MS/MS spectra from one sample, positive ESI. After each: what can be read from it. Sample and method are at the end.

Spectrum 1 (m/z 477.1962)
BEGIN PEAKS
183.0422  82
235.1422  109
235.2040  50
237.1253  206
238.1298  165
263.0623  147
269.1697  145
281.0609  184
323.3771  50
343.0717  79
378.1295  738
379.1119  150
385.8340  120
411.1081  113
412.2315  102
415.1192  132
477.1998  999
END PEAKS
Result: Best ion formula, uncertain: C20H30N4NaO8+. This ion alone may not settle the call. Confidence 0.72. tR 136 s.
Peaks: 183.0422 C10H8NaO2+; 235.1422 C11H20N2NaO2+; 269.1697 C10H25N2O6+; 281.0609 C9H12N3NaO6+•; 477.1998 C20H30N4NaO8+ precursor

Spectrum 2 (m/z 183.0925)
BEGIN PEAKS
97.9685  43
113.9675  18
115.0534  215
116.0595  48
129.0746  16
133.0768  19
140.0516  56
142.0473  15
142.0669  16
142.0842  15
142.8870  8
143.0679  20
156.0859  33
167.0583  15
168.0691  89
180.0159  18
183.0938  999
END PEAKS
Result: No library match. Formula candidates: C12H11N2+ 0.59. The first would be C12H10N2 as [M+H]+. Assuming C12H11N2+: fragments: 133.0768 C8H9N2+, 115.0534 C9H7+. tR 171 s.

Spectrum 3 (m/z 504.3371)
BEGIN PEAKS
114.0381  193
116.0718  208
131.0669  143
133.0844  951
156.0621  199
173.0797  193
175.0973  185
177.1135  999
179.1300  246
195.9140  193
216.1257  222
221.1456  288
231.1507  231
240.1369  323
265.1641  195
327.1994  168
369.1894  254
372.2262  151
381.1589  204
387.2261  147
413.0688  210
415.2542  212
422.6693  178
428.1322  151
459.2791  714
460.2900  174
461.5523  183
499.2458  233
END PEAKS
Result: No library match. No formula scored well. Neutral losses: C2H7N to 459.2791. Fragments with one fitting formula: 116.0718 C5H10NO2+. tR 179 s.

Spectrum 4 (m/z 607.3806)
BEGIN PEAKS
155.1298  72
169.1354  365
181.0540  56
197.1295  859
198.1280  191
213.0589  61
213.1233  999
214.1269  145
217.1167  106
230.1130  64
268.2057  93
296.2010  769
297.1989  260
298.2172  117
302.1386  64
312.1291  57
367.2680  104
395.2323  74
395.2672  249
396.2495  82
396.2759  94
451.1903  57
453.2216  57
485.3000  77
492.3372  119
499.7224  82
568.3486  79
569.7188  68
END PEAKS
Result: [M+H]+ of C30H50N6O7; a weak lead is CC(C)C(NC(=O)C1CCCN1)C(=O)NC(C(=O)NC(C(=O)N1CCCC1C(=O)N1CCCC1C(=O)O)C(C)C)C(C)C or something close to it. Confidence 0.59. tR 181 s.
Structure candidates for C30H50N6O7 [M+H]+, most likely first: CC(C)C(NC(=O)C1CCCN1)C(=O)NC(C(=O)NC(C(=O)N1CCCC1C(=O)N1CCCC1C(=O)O)C(C)C)C(C)C (0.59); CC(C)C(N)C(=O)N1CCCC1C(=O)NC(C(=O)NC(C(=O)N1CCCC1C(=O)N1CCCC1C(=O)O)C(C)C)C(C)C (in silico) (0.04); other (0.37)
Peaks: 155.1298 C7H15N4+; 197.1295 C10H17N2O2+; 198.1280 C14H16N+; 213.1233 C10H17N2O3+; 230.1130 C9H16N3O4+; 268.2057 C19H26N+; 296.2010 C20H26NO+; 298.2172 C20H28NO+; 312.1291 C12H18N5O5+; 395.2323 C19H31N4O5+; 396.2495 C20H34N3O5+

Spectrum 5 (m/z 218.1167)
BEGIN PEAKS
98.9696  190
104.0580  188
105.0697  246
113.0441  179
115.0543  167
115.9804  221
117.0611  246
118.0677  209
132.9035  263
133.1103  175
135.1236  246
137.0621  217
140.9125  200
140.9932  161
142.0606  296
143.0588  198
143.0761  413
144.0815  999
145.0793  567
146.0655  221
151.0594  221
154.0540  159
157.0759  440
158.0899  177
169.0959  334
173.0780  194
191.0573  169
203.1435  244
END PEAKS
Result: Best ion formula, uncertain: C13H16NO2+. Some main peaks are unassigned, so the spectrum may be mixed. tR 182 s.

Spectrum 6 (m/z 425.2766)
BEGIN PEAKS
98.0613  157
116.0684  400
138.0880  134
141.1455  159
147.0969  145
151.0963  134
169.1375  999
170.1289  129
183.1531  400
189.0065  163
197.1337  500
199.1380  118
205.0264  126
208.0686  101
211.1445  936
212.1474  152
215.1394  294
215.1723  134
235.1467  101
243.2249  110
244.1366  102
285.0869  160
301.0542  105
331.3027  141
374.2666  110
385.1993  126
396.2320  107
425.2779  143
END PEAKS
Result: Best ion formula, uncertain: C21H37N4O5+. tR 183 s.

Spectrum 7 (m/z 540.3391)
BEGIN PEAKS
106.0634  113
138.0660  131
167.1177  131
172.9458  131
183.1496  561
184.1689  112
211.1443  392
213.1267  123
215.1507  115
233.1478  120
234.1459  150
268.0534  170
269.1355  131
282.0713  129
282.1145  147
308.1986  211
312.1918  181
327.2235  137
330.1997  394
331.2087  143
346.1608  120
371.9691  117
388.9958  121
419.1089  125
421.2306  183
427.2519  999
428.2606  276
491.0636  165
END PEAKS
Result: Best ion formula, uncertain: C26H46N5O7+. Confidence 0.59. tR 184 s.
Structure candidates for C26H45N5O7 [M+H]+, most likely first: CCC(C)C(N)C(=O)N1CCCC1C(=O)N1CCCC1C(=O)NC(CC(C)C)C(=O)NC(C(=O)O)C(C)O (0.07); CCC(C)C(N)C(=O)N1CCCC1C(=O)N1CCCC1C(=O)NC(C(=O)NC(C(=O)O)C(C)O)C(C)CC (in silico) (0.05); other (0.88)
Peaks: 138.0660 C6H8N3O+; 167.1177 C9H15N2O+; 183.1496 C10H19N2O+; 184.1689 C11H22NO+; 211.1443 C11H19N2O2+; 213.1267 C15H17O+; 215.1507 C9H19N4O2+; 234.1459 C9H20N3O4+; 269.1355 C9H21N2O7+; 282.0713 C11H12N3O6+; 282.1145 C17H16NO3+; 312.1918 C15H26N3O4+; 327.2235 C12H31N4O6+; 330.1997 C10H28N5O7+; 346.1608 C14H24N3O7+; 421.2306 C22H33N2O6+; 428.2606 C20H36N4O6+•

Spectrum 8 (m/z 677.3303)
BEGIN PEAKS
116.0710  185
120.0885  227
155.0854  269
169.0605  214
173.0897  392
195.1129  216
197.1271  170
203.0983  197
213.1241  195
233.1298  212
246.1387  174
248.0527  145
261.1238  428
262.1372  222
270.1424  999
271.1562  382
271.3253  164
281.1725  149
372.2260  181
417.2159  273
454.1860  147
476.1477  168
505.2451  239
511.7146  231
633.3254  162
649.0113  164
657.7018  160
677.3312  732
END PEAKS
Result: [M+H]+ of C35H44N6O8; a weak lead is NC(Cc1ccc(O)cc1)C(=O)N1CCCC1C(=O)NC(Cc1ccccc1)C(=O)N1CCCC1C(=O)NCC(=O)N1CCCC1C(=O)O or something close to it. Likely class: Carboxylic acids and derivatives. Confidence 0.69. tR 201 s.
Structure candidates for C35H44N6O8 [M+H]+, most likely first: NC(Cc1ccc(O)cc1)C(=O)N1CCCC1C(=O)NC(Cc1ccccc1)C(=O)N1CCCC1C(=O)NCC(=O)N1CCCC1C(=O)O (0.69); other (0.31)
Peaks: 116.0710 C5H10NO2+; 155.0854 C12H11+; 169.0605 C7H9N2O3+; 195.1129 C10H15N2O2+; 213.1241 C10H17N2O3+; 233.1298 C13H17N2O2+; 246.1387 C19H18+•; 248.0527 C7H10N3O7+; 261.1238 C14H17N2O3+; 476.1477 C25H22N3O7+; 677.3312 C35H45N6O8+ precursor

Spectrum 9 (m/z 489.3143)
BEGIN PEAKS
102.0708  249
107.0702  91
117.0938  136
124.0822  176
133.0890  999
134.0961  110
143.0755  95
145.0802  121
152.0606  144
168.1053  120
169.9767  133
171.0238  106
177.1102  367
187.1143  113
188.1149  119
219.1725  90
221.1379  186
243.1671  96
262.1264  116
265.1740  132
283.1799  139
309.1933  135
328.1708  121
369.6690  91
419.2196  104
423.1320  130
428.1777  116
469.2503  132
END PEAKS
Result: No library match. No formula scored well. Fragments with one fitting formula: 134.0961 C9H12N+, 107.0702 C4H11O3+. tR 221 s.

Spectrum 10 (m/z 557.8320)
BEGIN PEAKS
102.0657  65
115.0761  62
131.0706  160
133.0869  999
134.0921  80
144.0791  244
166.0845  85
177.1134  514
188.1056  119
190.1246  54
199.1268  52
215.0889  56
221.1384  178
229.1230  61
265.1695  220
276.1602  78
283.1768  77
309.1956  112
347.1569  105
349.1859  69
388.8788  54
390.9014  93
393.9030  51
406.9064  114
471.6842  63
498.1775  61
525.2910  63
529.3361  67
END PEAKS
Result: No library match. No formula scored well. Fragments with one fitting formula: 115.0761 C6H11O2+, 102.0657 C3H8N3O+. tR 228 s.

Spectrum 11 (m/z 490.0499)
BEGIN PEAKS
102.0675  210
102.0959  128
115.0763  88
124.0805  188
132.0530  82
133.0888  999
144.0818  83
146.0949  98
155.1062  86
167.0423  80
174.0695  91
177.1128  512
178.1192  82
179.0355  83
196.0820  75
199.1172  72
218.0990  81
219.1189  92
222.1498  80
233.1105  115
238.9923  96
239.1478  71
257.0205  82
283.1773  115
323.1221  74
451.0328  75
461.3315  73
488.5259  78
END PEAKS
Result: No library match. No formula scored well. Fragments with one fitting formula: 144.0818 C10H10N+, 115.0763 C6H11O2+. tR 254 s.

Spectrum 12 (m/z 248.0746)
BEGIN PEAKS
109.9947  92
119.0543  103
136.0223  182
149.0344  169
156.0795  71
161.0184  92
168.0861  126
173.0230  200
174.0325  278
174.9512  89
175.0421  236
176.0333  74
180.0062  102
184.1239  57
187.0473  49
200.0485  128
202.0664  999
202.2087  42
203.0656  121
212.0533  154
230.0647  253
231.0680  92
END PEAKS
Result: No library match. No formula scored well. Neutral losses: H2O to 230.0647, 2 H2O to 212.0533. tR 289 s.

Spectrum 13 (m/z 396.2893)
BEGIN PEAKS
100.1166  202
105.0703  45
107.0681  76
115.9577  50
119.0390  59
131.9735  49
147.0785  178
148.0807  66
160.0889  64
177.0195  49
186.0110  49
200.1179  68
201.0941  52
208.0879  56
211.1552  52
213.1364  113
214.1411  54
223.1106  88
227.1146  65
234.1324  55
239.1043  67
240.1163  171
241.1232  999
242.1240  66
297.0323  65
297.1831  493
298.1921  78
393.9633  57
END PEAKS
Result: Best ion formula, uncertain: C26H38NO2+. Confidence 0.82. tR 306 s.
Peaks: 105.0703 C8H9+; 223.1106 C16H15O+; 240.1163 C16H16O2+•; 241.1232 C16H17O2+; 297.1831 C20H25O2+ (loss of C6H13N)

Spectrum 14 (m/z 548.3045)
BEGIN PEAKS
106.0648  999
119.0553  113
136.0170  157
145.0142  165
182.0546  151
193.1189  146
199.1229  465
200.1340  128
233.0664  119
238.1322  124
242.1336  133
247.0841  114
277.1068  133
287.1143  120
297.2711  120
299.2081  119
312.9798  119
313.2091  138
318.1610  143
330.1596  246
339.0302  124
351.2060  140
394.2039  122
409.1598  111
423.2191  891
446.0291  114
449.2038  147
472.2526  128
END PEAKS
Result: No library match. No formula scored well. Fragments with one fitting formula: 145.0142 C5H5O5+, 106.0648 C7H8N+. tR 308 s.

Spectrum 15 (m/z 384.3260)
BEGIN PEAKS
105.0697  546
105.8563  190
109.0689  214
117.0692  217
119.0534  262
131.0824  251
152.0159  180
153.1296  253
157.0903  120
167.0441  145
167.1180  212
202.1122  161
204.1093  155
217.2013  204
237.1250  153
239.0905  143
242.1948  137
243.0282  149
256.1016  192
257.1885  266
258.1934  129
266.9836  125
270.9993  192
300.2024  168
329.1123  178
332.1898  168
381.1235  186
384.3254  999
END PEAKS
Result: Best ion formula, uncertain: C26H42NO+. Some main peaks are unassigned, so the spectrum may be mixed. tR 311 s.

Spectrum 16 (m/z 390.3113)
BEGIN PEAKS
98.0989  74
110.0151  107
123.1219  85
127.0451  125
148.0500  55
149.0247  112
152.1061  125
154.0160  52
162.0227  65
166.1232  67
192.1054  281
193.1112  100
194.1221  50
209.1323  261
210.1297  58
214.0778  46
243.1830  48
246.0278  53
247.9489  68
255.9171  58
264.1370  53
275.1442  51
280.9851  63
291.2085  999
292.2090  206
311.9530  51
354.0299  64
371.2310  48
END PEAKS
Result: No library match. Formula candidates: C23H40N3O2+ 0.13. tR 315 s.

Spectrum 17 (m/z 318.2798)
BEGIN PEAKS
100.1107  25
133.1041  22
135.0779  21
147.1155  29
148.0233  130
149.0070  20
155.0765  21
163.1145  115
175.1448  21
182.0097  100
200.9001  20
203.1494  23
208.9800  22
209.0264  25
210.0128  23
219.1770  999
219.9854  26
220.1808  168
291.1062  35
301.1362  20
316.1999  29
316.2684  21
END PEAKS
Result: Best ion formula, uncertain: C21H36NO+. Some main peaks are unassigned, so the spectrum may be mixed. tR 316 s.

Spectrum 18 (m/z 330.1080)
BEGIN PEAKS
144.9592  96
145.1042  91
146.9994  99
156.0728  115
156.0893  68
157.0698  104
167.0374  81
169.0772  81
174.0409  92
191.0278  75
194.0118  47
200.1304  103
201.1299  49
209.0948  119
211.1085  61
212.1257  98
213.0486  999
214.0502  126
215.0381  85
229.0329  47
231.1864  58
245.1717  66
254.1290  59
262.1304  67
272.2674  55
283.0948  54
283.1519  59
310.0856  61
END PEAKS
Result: Best ion formula, uncertain: C16H16N3O5+. tR 319 s.

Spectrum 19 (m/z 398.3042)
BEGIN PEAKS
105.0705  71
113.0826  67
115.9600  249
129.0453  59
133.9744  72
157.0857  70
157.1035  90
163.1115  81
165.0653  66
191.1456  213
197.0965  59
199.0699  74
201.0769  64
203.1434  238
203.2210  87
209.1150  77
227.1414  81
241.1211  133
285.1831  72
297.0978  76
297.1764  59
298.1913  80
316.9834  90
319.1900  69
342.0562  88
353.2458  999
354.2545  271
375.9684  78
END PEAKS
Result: Best ion formula, uncertain: C26H40NO2+. Confidence 0.79. tR 319 s.
Peaks: 105.0705 C8H9+; 163.1115 C11H15O+; 197.0965 C14H13O+; 203.1434 C14H19O+; 227.1414 C16H19O+; 241.1211 C16H17O2+; 285.1831 C19H25O2+; 353.2458 C24H33O2+ (loss of C2H7N); 354.2545 C24H34O2+•

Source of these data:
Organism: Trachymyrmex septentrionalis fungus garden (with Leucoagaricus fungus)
Instrument: maXis
Sample: material: fungus garden; extract: dichloromethane-methanol 2:1; health: healthy; latitude and longitude as deposited: 34.68 N, 78.60 W; setting: North Carolina (colony collection site); method: UPLC C18 reversed phase, maXis Q-TOF, ESI positive
Study: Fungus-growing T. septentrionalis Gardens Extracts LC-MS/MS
Keywords: Trachymyrmex septentrionalis
